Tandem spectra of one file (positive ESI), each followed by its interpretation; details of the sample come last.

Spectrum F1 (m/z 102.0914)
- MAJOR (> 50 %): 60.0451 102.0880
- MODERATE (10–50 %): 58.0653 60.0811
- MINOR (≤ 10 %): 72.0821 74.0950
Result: Precursor loses C2H2O to 60.0811, C3H6 to 60.0451. Candidate ion formulas, none certain: C5H12NO+, score 0.69. Under C5H12NO+: fragment formulas: 60.0811 C3H10N+, 60.0451 C2H6NO+, 58.0653 C3H8N+. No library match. Retention time: 0.1 min.

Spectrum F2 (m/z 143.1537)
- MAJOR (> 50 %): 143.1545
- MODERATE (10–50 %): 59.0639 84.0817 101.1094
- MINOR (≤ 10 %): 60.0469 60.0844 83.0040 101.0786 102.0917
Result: Ion formula probably C8H19N2+. The call may need more than this one scan. Retention time: 0.1 min.

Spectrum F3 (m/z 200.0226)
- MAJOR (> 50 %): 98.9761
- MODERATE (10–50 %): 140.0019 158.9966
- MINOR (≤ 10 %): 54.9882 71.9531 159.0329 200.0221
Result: Reads as calcium adduct ion (CaC6H10NO4+). Confidence 0.80. Retention time: 0.1 min.

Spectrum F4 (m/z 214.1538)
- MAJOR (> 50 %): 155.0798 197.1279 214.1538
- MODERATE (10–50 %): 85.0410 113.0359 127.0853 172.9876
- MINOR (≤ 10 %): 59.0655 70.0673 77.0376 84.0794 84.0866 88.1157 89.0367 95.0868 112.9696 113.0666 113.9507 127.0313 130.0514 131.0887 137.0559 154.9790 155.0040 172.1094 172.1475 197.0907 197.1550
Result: Precursor loses NH3 to 197.1279, C3H9N to 155.0798. No confident formula. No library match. Retention time: 0.1 min.

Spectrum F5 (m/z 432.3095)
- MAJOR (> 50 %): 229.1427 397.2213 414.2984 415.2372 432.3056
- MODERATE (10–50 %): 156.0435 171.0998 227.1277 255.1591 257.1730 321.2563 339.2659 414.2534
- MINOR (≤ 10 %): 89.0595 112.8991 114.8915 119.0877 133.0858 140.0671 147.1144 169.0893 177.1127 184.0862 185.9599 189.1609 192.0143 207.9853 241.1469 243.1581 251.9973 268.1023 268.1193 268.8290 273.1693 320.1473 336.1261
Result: Ion formula probably C26H42NO4+. Another ion of the same compound would help confirm this. Retention time: 0.4 min.

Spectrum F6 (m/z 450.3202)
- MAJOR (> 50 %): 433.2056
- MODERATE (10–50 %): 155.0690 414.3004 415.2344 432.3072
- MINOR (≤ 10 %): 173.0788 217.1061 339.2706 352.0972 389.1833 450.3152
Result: The ion is C26H44NO5+. This scan alone may not settle the call. Retention time: 0.4 min.

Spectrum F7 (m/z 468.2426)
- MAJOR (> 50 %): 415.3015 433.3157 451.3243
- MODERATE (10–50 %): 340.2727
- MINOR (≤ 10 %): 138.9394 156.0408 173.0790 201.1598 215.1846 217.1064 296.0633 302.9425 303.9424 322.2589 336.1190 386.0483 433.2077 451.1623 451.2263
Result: Ion formula probably C20H38NO11+. This scan alone may not settle the call. Retention time: 0.4 min.

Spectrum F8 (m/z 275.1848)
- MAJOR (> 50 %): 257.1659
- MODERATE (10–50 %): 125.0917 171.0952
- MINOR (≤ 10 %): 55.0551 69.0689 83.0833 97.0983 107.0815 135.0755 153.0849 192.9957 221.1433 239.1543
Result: The ion is C14H27O5+. This scan alone may not settle the call. Some main peaks are unassigned, so the spectrum may be mixed. Retention time: 0.4 min.

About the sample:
Species: Homo sapiens
This injection: material: postmortem serum; clinical group: Sudden Infant Death Syndrome; method: positive mode
Project: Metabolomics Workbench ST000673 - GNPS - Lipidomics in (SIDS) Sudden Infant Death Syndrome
